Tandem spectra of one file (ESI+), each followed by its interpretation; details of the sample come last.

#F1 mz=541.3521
* 81.0704 = 24 [C6H9+]
* 83.0497 = 79 [C5H7O+]
* 93.0704 = 50 [C7H9+]
* 95.0859 = 100 [C7H11+]
* 105.0702 = 24 [C8H9+]
* 107.0858 = 83 [C8H11+]
* 109.0650 = 38 [C7H9O+]
* 109.1015 = 33 [C8H13+]
* 119.0857 = 98 [C9H11+]
* 121.1013 = 62 [C9H13+]
* 131.0857 = 36 [C10H11+]
* 133.1013 = 39 [C10H13+]
* 135.0805 = 26 [C9H11O+]
* 145.1013 = 35 [C11H13+]
* 147.1169 = 22 [C11H15+]
* 149.0962 = 31 [C10H13O+]
* 159.1166 = 42 [C12H15+]
* 161.1324 = 23 [C12H17+]
* 171.1164 = 22 [C13H15+]
* 173.1324 = 65 [C13H17+]
* 189.1273 = 24 [C13H17O+]
* 357.2057 = 33 [C22H29O4+]
Identity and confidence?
C33H49O6+; most likely C33H48O6 as [M+H]+. No structure assigned. RT 413 s.
Structure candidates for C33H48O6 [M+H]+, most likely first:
- Leptomycin, CCC(C=CC1OC(=O)C=CC1C)=CC(C)CC=CC(C)=CC(C)C(=O)C(C)C(O)C(C)CC(C)=CC(=O)O (0.19)
- something else (0.81)

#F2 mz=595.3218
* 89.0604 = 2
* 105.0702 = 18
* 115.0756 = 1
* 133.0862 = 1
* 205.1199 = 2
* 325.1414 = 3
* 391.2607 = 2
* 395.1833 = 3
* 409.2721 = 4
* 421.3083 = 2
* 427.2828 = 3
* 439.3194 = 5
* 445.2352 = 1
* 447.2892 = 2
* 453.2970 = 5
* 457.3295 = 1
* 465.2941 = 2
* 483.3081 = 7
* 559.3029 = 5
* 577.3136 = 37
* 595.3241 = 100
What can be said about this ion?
Losses from the precursor: H2O to 577.3136, 2 H2O to 559.3029. Formula candidates: C26H53NaO11P+ (score 0.66, explains 100%). Top candidate: [M+Na]+ of C26H53O11P. Under C26H53NaO11P+: main product ions: 577.3136 C26H51NaO10P+, 483.3081 C23H48O8P+, 465.2941 C21H47NaO7P+, 453.2970 C22H46O7P+, 447.2892 C23H44O6P+, 439.3194 C22H48O6P+, 421.3083 C22H46O5P+, 395.1833 C17H32O8P+, 105.0702 C8H9+, 89.0604 C4H9O2+. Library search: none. RT 409 s.

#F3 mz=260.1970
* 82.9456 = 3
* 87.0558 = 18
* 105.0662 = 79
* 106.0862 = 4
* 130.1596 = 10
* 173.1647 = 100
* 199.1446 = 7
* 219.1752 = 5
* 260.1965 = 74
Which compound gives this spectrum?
Formula candidates: C12H26N3O3+ (score 0.77, explains 77%). Top candidate: [M+H]+ of C12H25N3O3. Under C12H26N3O3+: assigned ions: 199.1446 C10H19N2O2+, 173.1647 C9H21N2O+, 130.1596 C8H20N+, 106.0862 C4H12NO2+, 105.0662 C3H9N2O2+, 87.0558 C3H7N2O+. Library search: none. RT 348 s.

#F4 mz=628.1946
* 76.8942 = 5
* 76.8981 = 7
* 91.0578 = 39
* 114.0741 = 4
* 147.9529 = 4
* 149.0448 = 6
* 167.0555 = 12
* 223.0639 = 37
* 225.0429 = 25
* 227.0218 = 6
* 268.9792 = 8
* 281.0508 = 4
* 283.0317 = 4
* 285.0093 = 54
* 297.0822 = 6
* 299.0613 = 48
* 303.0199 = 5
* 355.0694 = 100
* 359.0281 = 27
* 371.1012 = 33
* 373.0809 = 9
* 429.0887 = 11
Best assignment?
Likely siloxane background ion. RT 451 s.

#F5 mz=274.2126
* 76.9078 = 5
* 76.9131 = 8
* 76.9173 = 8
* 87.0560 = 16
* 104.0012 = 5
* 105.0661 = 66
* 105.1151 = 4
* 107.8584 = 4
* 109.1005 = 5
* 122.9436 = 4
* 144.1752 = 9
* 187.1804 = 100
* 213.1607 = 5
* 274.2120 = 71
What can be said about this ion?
Formula candidates: C13H28N3O3+ (score 0.78, explains 70%). Top candidate: [M+H]+ of C13H27N3O3. Under C13H28N3O3+: peaks explained: 213.1607 C11H21N2O2+, 187.1804 C10H23N2O+, 144.1752 C9H22N+, 109.1005 C8H13+, 105.0661 C3H9N2O2+, 87.0560 C3H7N2O+. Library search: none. RT 362 s.

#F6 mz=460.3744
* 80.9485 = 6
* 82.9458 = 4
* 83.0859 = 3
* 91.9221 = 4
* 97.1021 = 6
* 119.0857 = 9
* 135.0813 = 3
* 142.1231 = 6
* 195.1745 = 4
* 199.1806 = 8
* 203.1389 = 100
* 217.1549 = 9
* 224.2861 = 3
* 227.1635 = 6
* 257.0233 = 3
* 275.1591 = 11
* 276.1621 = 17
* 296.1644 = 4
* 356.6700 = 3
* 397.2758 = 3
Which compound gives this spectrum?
By mass alone: 142.1231 C8H16NO+, 119.0857 C9H11+, 97.1021 C7H13+. Formula candidates: C24H50N3O5+ (score 0.39, explains 64%). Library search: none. RT 419 s.

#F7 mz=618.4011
* 81.0703 = 19 [C6H9+]
* 93.0703 = 15 [C7H9+]
* 95.0859 = 21 [C7H11+]
* 97.0651 = 38 [C6H9O+]
* 105.0702 = 24 [C8H9+]
* 109.1013 = 17 [C8H13+]
* 115.0755 = 100 [C6H11O2+]
* 119.0858 = 17 [C9H11+]
* 121.1014 = 14 [C9H13+]
* 133.1011 = 18 [C10H13+]
* 145.1008 = 19 [C11H13+]
* 147.1171 = 21 [C11H15+]
* 159.1165 = 27 [C12H15+]
* 161.1326 = 16 [C12H17+]
* 169.0495 = 22 [C8H9O4+]
* 255.2102 = 25 [C19H27+]
* 259.1324 = 42 [C16H19O3+]
* 405.2423 = 19
* 423.2506 = 13
* 519.3078 = 15
* 537.3177 = 19
* 555.3287 = 14
Which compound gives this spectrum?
Best ion formula, uncertain: C35H56NO8+. RT 420 s.

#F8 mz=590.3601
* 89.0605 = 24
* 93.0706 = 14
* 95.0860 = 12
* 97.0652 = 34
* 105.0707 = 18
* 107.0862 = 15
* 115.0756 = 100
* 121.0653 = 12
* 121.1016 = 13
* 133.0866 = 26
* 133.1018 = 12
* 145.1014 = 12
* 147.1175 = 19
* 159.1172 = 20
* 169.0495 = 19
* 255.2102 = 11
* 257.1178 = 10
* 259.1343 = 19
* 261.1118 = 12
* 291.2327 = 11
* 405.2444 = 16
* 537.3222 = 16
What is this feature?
By mass alone: 159.1172 C12H15+, 147.1175 C11H15+, 145.1014 C11H13+, 133.1018 C10H13+, 133.0866 C6H13O3+, 121.1016 C9H13+, 121.0653 C8H9O+, 115.0756 C6H11O2+, 107.0862 C8H11+, 105.0707 C8H9+, 97.0652 C6H9O+, 95.0860 C7H11+, 93.0706 C7H9+, 89.0605 C4H9O2+. Formula: undetermined. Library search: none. RT 410 s.

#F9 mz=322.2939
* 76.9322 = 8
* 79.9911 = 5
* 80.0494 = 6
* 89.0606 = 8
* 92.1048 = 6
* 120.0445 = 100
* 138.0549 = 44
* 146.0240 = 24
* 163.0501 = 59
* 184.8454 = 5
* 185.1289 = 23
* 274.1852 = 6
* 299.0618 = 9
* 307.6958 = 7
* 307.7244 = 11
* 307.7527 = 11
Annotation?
By mass alone: 89.0606 C4H9O2+, 80.0494 C5H6N+. Formula: undetermined. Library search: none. RT 391 s.

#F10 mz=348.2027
* 76.9137 = 6
* 76.9299 = 7
* 90.9772 = 17
* 98.9847 = 8
* 120.0445 = 27 [C7H6NO+]
* 126.1279 = 95 [C8H16N+]
* 163.0501 = 36 [C8H7N2O2+]
* 172.0755 = 14 [C11H10NO+]
* 227.1541 = 50 [C15H19N2+]
* 228.1386 = 17 [C15H18NO+]
* 245.1642 = 21 [C15H21N2O+]
* 253.8802 = 10
* 255.8791 = 16
* 262.1912 = 54 [C15H24N3O+ (loss of C2H2N2O2)]
* 271.1443 = 84 [C16H19N2O2+ (loss of CH7N3O)]
* 283.8742 = 20
* 288.1709 = 17 [C16H22N3O2+ (loss of CH4N2O)]
* 307.6751 = 11
* 307.7158 = 11
* 307.7458 = 8
* 314.1494 = 18
* 331.1759 = 100 [C17H23N4O3+ (loss of NH3)]
Annotation?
Best ion formula, uncertain: C17H26N5O3+. RT 266 s.

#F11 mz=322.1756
* 76.9347 = 3
* 120.0445 = 100 [C7H6NO+]
* 138.0549 = 62 [C7H8NO2+]
* 146.0236 = 23
* 163.0500 = 61 [C8H7N2O2+]
* 185.1284 = 23 [C9H17N2O2+]
* 307.7192 = 3
* 307.7480 = 3
Best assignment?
C16H24N3O4+; most likely C16H23N3O4 as [M+H]+. No structure assigned. RT 387 s.
Structure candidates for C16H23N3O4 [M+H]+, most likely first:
- 8-[[4-(carbamoylamino)benzoyl]amino]octanoic acid, NC(=O)Nc1ccc(C(=O)NCCCCCCCC(=O)O)cc1 (0.13)
- CC(C)N(C(=O)COC(=O)c1ccc(NC(N)=O)cc1)C(C)C (0.04)
- something else (0.83)

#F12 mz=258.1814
* 76.9182 = 6
* 76.9241 = 9
* 76.9289 = 12
* 76.9329 = 10
* 80.9485 = 7
* 87.0557 = 22 [C3H7N2O+]
* 98.0602 = 5 [C5H8NO+]
* 105.0661 = 100 [C3H9N2O2+]
* 111.1170 = 9 [C8H15+]
* 123.1170 = 6 [C9H15+]
* 128.1436 = 63 [C8H18N+]
* 148.0715 = 6 [C4H10N3O3+]
* 154.1225 = 17 [C9H16NO+]
* 160.0709 = 9 [C5H10N3O3+ (loss of C7H14)]
* 171.1493 = 43 [C9H19N2O+ (loss of C3H5NO2)]
* 258.1809 = 85 [precursor]
What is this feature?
Best ion formula, uncertain: C12H24N3O3+. This ion alone may not settle the call. RT 226 s.

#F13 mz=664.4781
* 81.0706 = 40 [C6H9+]
* 83.0497 = 73 [C5H7O+]
* 93.0703 = 71 [C7H9+]
* 95.0860 = 65 [C7H11+]
* 107.0859 = 100 [C8H11+]
* 109.0653 = 43 [C7H9O+]
* 109.1016 = 86 [C8H13+]
* 119.0857 = 65 [C9H11+]
* 121.1013 = 62 [C9H13+]
* 127.0392 = 98 [C6H7O3+]
* 131.0856 = 51 [C10H11+]
* 133.1013 = 90 [C10H13+]
* 135.1169 = 55 [C10H15+]
* 145.1012 = 75 [C11H13+]
* 147.1165 = 44 [C11H15+]
* 157.1014 = 41 [C12H13+]
* 171.1163 = 40 [C13H15+]
* 173.1323 = 68 [C13H17+]
* 187.1478 = 54 [C14H19+]
* 217.1230 = 39 [C14H17O2+]
* 231.1381 = 37 [C15H19O2+]
* 267.1585 = 38 [C15H23O4+]
What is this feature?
Best ion formula, uncertain: C38H66NO8+. RT 417 s.

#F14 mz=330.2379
* 86.0969 = 100 [C5H12N+]
* 90.9769 = 5
* 98.9847 = 12
* 115.0868 = 4 [C5H11N2O+]
* 129.1023 = 39 [C6H13N2O+]
* 132.1020 = 28 [C6H14NO2+]
* 157.0974 = 3
* 159.1492 = 15 [C8H19N2O+]
* 160.1528 = 13
* 173.1649 = 7 [C9H21N2O+]
* 199.1443 = 7 [C10H19N2O2+]
* 216.1702 = 14 [C10H22N3O2+]
* 228.1718 = 5 [C11H22N3O2+]
* 284.2331 = 80 [C15H30N3O2+ (loss of CH2O2)]
* 307.7057 = 3
* 307.7343 = 4
* 330.2386 = 5 [precursor]
Identity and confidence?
Best ion formula, uncertain: C16H32N3O4+. Likely class: Carboxylic acids and derivatives. RT 388 s.

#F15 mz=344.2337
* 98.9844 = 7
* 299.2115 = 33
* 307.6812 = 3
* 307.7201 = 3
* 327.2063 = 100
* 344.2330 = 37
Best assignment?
Losses from the precursor: NH3 to 327.2063, CH3NO to 299.2115. Formula candidates: C20H30N3O2+ (score 0.96, explains 48%). Top candidate: [M+H]+ of C20H29N3O2. Under C20H30N3O2+: fragment formulas: 327.2063 C20H27N2O2+, 299.2115 C19H27N2O+. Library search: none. RT 324 s.

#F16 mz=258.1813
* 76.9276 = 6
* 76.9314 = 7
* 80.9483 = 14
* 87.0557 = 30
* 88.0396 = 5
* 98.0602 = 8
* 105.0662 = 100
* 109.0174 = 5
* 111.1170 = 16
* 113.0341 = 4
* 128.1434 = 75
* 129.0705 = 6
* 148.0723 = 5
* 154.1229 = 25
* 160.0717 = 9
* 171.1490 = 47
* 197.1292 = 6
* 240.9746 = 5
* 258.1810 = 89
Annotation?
Formula candidates: C12H24N3O3+ (score 0.79, explains 81%). Top candidate: [M+H]+ of C12H23N3O3. Under C12H24N3O3+: assigned ions: 197.1292 C10H17N2O2+, 171.1490 C9H19N2O+, 160.0717 C5H10N3O3+, 154.1229 C9H16NO+, 148.0723 C4H10N3O3+, 129.0705 C10H9+, 128.1434 C8H18N+, 111.1170 C8H15+, 105.0662 C3H9N2O2+, 98.0602 C5H8NO+, 88.0396 C3H6NO2+, 87.0557 C3H7N2O+. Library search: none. RT 313 s.

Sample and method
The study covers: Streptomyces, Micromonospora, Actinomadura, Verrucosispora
Instrument: Q Exactive
Study design: Marine actinomycete strains isolated from sediments were cultured under identical conditions and their ethyl acetate crude extracts profiled by untargeted LC-MS/MS. The study compares metabolite profiles across strains and genera to assess the influence of taxonomy.
This injection: material: bacterial culture crude extract; method: Q Exactive, C18, positive mode; time: 7 days; strain: PTE-043; extract: ethyl acetate; medium: medium A1
Study: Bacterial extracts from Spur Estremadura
